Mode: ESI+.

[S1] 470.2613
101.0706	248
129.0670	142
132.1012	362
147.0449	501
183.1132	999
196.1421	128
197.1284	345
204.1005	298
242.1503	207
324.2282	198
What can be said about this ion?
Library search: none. No formula scored well. Fragments with one fitting formula: 101.0706 C4H9N2O+. RT = 4.3 min

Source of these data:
Organism or sample type: Homo sapiens
MS platform: maXis
Study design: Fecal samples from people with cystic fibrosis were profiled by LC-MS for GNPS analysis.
Clinical group: cystic fibrosis
Material: feces
Title: CF Fecal study
Accession: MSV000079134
